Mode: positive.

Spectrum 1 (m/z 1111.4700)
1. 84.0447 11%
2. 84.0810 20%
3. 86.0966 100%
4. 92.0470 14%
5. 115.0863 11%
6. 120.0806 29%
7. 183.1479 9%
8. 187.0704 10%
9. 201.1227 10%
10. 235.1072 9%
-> Small ions: 120.0806 C8H10N+, 115.0863 C5H11N2O+, 86.0966 C5H12N+, 84.0810 C5H10N+, 84.0447 C4H6NO+. No confident formula. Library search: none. RT 598 s.

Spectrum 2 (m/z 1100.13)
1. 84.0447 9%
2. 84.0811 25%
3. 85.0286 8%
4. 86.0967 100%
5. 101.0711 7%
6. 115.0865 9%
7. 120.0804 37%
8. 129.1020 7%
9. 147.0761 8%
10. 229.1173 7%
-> Small ions: 147.0761 C5H11N2O3+, 129.1020 C6H13N2O+, 120.0804 C8H10N+, 115.0865 C5H11N2O+, 101.0711 C4H9N2O+, 86.0967 C5H12N+, 85.0286 C4H5O2+, 84.0811 C5H10N+, 84.0447 C4H6NO+. No confident formula. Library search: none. RT 599 s.

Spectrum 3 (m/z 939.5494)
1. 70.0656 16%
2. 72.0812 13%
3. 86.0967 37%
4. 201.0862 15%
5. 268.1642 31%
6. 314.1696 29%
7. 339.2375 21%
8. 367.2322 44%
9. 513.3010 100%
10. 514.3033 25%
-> Small ions: 86.0967 C5H12N+, 72.0812 C4H10N+, 70.0656 C4H8N+. No confident formula. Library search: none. RT 600 s.

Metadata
Source: Nostoc punctiforme
Mass spectrometer: Q Exactive
Preparation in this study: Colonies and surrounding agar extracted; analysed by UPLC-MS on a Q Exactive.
This injection: strain: ATCC 29133 (PCC 73102); genotype: pks2 knockout; extract: agar surrounding colonies
Dataset: Nostoc punctiforme ATCC 29133
MassIVE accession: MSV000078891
